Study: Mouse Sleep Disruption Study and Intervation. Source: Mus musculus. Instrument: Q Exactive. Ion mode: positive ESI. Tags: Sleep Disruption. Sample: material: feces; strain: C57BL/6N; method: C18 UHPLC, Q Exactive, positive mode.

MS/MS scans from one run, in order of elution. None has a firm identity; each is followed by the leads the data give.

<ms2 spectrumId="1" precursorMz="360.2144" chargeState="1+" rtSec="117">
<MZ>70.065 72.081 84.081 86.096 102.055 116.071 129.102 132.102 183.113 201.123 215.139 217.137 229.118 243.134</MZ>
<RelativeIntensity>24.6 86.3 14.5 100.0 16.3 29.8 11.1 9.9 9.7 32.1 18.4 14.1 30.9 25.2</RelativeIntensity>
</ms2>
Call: Best ion formula, uncertain: C16H30N3O6+. A better scan would help confirm this.
Peak formulas, by exact mass: 70.065 = C4H8N+; 72.081 = C4H10N+; 84.081 = C5H10N+; 86.096 = C5H12N+; 102.055 = C4H8NO2+; 116.071 = C5H10NO2+; 132.102 = C6H14NO2+; 183.113 = C9H15N2O2+; 201.123 = C9H17N2O3+; 215.139 = C10H19N2O3+; 229.118 = C10H17N2O4+; 243.134 = C11H19N2O4+

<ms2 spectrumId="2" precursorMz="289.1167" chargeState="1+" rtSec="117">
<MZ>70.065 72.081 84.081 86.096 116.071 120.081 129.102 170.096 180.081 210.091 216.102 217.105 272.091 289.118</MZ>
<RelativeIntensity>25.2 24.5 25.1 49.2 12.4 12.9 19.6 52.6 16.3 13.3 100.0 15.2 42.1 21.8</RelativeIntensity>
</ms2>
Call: Ion C15H17N2O4+, likely [M+H]+ of C15H16N2O4; structure open. Likely class: Harmala alkaloids.
Ranked candidates for C15H16N2O4 [M+H]+: O=C(O)CCC1NC(C(=O)O)Cc2c1[nH]c1ccccc21 0.50; O=C(O)CCC1(C(=O)O)NCCc2c1[nH]c1ccccc21 0.05; not listed 0.45
Peak formulas, by exact mass: 70.065 = C4H8N+; 72.081 = C4H10N+; 84.081 = C5H10N+; 86.096 = C5H12N+; 116.071 = C5H10NO2+; 170.096 = C12H12N+; 180.081 = C13H10N+; 210.091 = C14H12NO+ (loss of CH5NO3); 216.102 = C13H14NO2+ (loss of C2H3NO2); 272.091 = C15H14NO4+ (loss of NH3); 289.118 = precursor

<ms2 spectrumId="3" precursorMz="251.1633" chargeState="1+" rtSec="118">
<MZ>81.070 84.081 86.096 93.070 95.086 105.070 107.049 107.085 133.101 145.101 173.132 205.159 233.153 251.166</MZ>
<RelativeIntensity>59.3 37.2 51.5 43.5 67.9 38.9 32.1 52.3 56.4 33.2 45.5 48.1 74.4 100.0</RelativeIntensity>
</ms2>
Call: Neutral losses: H2O to 233.153, CH2O2 to 205.159. Small ions: 173.132 C13H17+, 145.101 C11H13+, 133.101 C10H13+, 107.085 C8H11+, 105.070 C8H9+, 95.086 C7H11+, 93.070 C7H9+, 86.096 C5H12N+, 84.081 C5H10N+, 81.070 C6H9+. Possible markers: 86.096 (leucine or isoleucine immonium), 84.081 (lysine or pipecolate immonium).

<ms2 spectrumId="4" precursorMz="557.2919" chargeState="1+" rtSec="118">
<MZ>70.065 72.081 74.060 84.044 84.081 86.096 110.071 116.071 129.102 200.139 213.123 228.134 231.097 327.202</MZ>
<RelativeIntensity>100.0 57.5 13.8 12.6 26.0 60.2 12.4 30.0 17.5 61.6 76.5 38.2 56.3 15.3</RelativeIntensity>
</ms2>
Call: Best ion formula, uncertain: C24H41N6O9+. A better scan would help confirm this.
Peak formulas, by exact mass: 70.065 = C4H8N+; 72.081 = C4H10N+; 74.060 = C3H8NO+; 84.044 = C4H6NO+; 84.081 = C5H10N+; 86.096 = C5H12N+; 110.071 = C5H8N3+; 116.071 = C5H10NO2+; 200.139 = C9H18N3O2+; 213.123 = C10H17N2O3+; 228.134 = C10H18N3O3+

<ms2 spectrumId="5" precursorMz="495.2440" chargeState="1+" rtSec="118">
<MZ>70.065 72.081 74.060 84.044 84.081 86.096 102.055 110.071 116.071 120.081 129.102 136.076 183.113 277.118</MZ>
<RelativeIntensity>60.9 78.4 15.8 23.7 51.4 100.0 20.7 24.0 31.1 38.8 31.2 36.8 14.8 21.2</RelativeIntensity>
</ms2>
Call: Ion C23H35N4O8+, likely [M+H]+ of C23H34N4O8; structure open.
Ranked candidates for C23H34N4O8 [M+H]+: CC(C)C(N)C(=O)NC(C(=O)NC(CCC(=O)O)C(=O)NC(Cc1ccccc1)C(=O)O)C(C)O (in silico) 0.10; not listed 0.90
Peak formulas, by exact mass: 70.065 = C4H8N+; 72.081 = C4H10N+; 74.060 = C3H8NO+; 84.044 = C4H6NO+; 84.081 = C5H10N+; 86.096 = C5H12N+; 102.055 = C4H8NO2+; 110.071 = C5H8N3+; 116.071 = C5H10NO2+; 136.076 = C8H10NO+; 183.113 = C9H15N2O2+; 277.118 = C14H17N2O4+

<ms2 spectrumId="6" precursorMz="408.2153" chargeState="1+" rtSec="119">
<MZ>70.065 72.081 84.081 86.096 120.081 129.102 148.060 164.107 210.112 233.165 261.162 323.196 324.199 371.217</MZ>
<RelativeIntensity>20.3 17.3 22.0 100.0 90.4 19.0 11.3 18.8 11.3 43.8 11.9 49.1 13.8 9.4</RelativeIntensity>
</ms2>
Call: Tentatively Leu-Phe-Glu, CC(C)CC(N)C(=O)NC(Cc1ccccc1)C(=O)NC(CCC(=O)O)C(=O)O or a related isomer (C20H29N3O6, [M+H]+). Likely class: Polypeptides.
Peak formulas, by exact mass: 70.065 = C4H8N+; 72.081 = C4H10N+; 84.081 = C5H10N+; 86.096 = C5H12N+; 148.060 = C5H10NO4+; 164.107 = C10H14NO+; 210.112 = C11H16NO3+; 233.165 = C14H21N2O+; 323.196 = C17H27N2O4+ (loss of C3H3NO2)

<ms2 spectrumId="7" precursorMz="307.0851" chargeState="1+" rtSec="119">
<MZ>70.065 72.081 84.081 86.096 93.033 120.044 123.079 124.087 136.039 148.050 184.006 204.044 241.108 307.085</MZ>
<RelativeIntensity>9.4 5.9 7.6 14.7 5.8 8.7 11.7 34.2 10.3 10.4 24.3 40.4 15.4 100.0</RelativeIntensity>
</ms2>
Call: Tentatively Cc1cc(C)nc(NS(=O)(=O)c2ccc(NC=O)cc2)n1 or a related isomer (C13H14N4O3S, [M+H]+). Likely class: Benzene and substituted derivatives.
Ranked candidates for C13H14N4O3S [M+H]+: Cc1cc(C)nc(NS(=O)(=O)c2ccc(NC=O)cc2)n1 0.41; formylsulfamethin, Cc1cc(NS(=O)(=O)c2ccc(NC=O)cc2)nc(C)n1 0.08; C=Nc1ccc(S(=O)(=O)Nc2nc(C)cc(C)n2)cc1O (in silico) 0.03; not listed 0.48
Peak formulas, by exact mass: 70.065 = C4H8N+; 72.081 = C4H10N+; 84.081 = C5H10N+; 93.033 = C6H5O+; 120.044 = C7H6NO+; 123.079 = C6H9N3+•; 124.087 = C6H10N3+; 136.039 = C7H6NO2+; 148.050 = C7H6N3O+; 184.006 = C7H6NO3S+; 204.044 = C6H10N3O3S+; 241.108 = C13H13N4O+ (loss of H2O2S); 307.085 = precursor

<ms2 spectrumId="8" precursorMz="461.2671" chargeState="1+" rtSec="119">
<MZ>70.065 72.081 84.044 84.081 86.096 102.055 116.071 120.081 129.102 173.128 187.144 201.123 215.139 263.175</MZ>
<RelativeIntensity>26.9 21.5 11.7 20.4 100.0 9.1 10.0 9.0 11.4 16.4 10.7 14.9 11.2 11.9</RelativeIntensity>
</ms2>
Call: Small ions: 116.071 C5H10NO2+, 102.055 C4H8NO2+, 86.096 C5H12N+, 84.081 C5H10N+, 84.044 C4H6NO+, 72.081 C4H10N+, 70.065 C4H8N+. Possible markers: 86.096 (leucine or isoleucine immonium), 84.081 (lysine or pipecolate immonium), 70.065 (proline immonium).

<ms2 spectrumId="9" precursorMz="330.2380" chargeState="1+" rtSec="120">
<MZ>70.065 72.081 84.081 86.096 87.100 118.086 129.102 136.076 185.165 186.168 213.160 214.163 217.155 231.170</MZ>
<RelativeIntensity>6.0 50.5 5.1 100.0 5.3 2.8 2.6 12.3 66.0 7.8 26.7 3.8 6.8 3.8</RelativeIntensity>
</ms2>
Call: Ion C16H32N3O4+, likely [M+H]+ of C16H31N3O4; structure open. Likely class: Polypeptides.
Ranked candidates for C16H31N3O4 [M+H]+: Leu-Val-Val, CC(C)CC(N)C(=O)NC(C(=O)NC(C(=O)O)C(C)C)C(C)C 0.11; Ile-Val-Val, CCC(C)C(N)C(=O)NC(C(=O)NC(C(=O)O)C(C)C)C(C)C 0.05; Val-Ile-Val, CCC(C)C(NC(=O)C(N)C(C)C)C(=O)NC(C(=O)O)C(C)C 0.05; Val-Leu-Val, CC(C)CC(NC(=O)C(N)C(C)C)C(=O)NC(C(=O)O)C(C)C 0.03; not listed 0.76
Peak formulas, by exact mass: 70.065 = C4H8N+; 72.081 = C4H10N+; 84.081 = C5H10N+; 86.096 = C5H12N+; 136.076 = C8H10NO+; 185.165 = C10H21N2O+; 213.160 = C11H21N2O2+; 217.155 = C10H21N2O3+

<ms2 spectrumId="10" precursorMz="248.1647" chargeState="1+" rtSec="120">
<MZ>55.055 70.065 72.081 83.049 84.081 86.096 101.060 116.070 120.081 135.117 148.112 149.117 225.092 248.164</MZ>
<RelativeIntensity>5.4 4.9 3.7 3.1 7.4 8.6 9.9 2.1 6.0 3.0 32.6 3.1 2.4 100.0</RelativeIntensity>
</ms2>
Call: Best ion formula, uncertain: C15H22NO2+. A better scan would help confirm this.
Peak formulas, by exact mass: 55.055 = C4H7+; 70.065 = C4H8N+; 72.081 = C4H10N+; 83.049 = C5H7O+; 84.081 = C5H10N+; 86.096 = C5H12N+; 101.060 = C5H9O2+; 116.070 = C5H10NO2+; 135.117 = C10H15+; 148.112 = C10H14N+; 248.164 = precursor

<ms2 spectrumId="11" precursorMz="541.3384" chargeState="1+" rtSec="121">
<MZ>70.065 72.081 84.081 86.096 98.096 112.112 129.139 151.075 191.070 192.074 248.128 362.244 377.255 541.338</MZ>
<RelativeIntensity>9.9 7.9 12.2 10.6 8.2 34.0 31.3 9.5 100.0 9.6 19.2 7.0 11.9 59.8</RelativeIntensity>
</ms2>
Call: Ion C30H45N4O5+, likely [M+H]+ of C30H44N4O5; structure open.
Peak formulas, by exact mass: 70.065 = C4H8N+; 72.081 = C4H10N+; 84.081 = C5H10N+; 86.096 = C5H12N+; 98.096 = C6H12N+; 112.112 = C7H14N+; 129.139 = C7H17N2+; 151.075 = C9H11O2+; 191.070 = C11H11O3+; 248.128 = C14H18NO3+; 362.244 = C20H32N3O3+; 377.255 = C20H33N4O3+; 541.338 = precursor

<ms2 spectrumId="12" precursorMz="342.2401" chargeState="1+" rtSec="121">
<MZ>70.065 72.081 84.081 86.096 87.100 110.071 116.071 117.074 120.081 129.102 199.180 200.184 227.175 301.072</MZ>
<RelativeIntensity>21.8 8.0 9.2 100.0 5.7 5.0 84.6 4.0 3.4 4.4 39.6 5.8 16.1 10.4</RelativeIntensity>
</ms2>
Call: Tentatively Ile-Ile-Pro, CCC(C)C(N)C(=O)NC(C(=O)N1CCCC1C(=O)O)C(C)CC or a related isomer (C17H31N3O4, [M+H]+). Likely class: Carboxylic acids and derivatives.
Ranked candidates for C17H31N3O4 [M+H]+: Ile-Ile-Pro, CCC(C)C(N)C(=O)NC(C(=O)N1CCCC1C(=O)O)C(C)CC 0.25; Ile-Leu-Pro, CCC(C)C(N)C(=O)NC(CC(C)C)C(=O)N1CCCC1C(=O)O 0.08; Leu-Ile-Pro, CCC(C)C(NC(=O)C(N)CC(C)C)C(=O)N1CCCC1C(=O)O 0.05; Leu-Leu-Pro, CC(C)CC(N)C(=O)NC(CC(C)C)C(=O)N1CCCC1C(=O)O 0.05; not listed 0.57
Peak formulas, by exact mass: 70.065 = C4H8N+; 72.081 = C4H10N+; 84.081 = C5H10N+; 86.096 = C5H12N+; 110.071 = C5H8N3+; 116.071 = C5H10NO2+; 199.180 = C11H23N2O+; 227.175 = C12H23N2O2+

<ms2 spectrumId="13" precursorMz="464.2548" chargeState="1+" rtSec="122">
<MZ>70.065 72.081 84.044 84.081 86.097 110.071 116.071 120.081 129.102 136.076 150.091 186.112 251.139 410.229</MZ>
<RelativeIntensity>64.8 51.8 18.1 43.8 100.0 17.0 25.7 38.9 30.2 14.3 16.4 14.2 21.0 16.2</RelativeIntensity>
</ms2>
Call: Ranked ion formulas (unconfirmed): C27H34N3O4+, score 0.10. Small ions: 150.091 C9H12NO+, 116.071 C5H10NO2+, 86.097 C5H12N+, 84.081 C5H10N+, 84.044 C4H6NO+, 72.081 C4H10N+, 70.065 C4H8N+. Possible markers: 86.097 (leucine or isoleucine immonium), 84.081 (lysine or pipecolate immonium), 84.044 (glutamate or glutamine fragment).

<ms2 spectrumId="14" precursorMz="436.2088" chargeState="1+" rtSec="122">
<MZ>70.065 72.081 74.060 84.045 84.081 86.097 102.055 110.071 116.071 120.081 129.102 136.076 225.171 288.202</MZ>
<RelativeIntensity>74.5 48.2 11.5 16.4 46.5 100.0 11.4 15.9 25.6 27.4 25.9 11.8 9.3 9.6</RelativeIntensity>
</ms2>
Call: Best ion formula, uncertain: C21H30N3O7+. This ion alone may not settle the call.
Peak formulas, by exact mass: 70.065 = C4H8N+; 72.081 = C4H10N+; 74.060 = C3H8NO+; 84.045 = C4H6NO+; 84.081 = C5H10N+; 86.097 = C5H12N+; 102.055 = C4H8NO2+; 110.071 = C5H8N3+; 116.071 = C5H10NO2+; 136.076 = C8H10NO+

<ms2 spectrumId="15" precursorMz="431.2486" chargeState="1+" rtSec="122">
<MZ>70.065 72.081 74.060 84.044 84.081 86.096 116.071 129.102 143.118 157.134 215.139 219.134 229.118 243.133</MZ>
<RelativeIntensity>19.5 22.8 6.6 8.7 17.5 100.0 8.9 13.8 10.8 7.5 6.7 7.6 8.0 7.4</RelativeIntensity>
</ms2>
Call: Tentatively CCC(C)C(N)C(=O)NC(C)C(=O)NC(C(=O)NC(CCC(=O)O)C(=O)O)C(C)C or a related isomer (C19H34N4O7, [M+H]+).
Peak formulas, by exact mass: 70.065 = C4H8N+; 72.081 = C4H10N+; 74.060 = C3H8NO+; 84.044 = C4H6NO+; 84.081 = C5H10N+; 86.096 = C5H12N+; 116.071 = C5H10NO2+; 143.118 = C7H15N2O+; 157.134 = C8H17N2O+; 215.139 = C10H19N2O3+; 219.134 = C9H19N2O4+; 229.118 = C10H17N2O4+; 243.133 = C11H19N2O4+
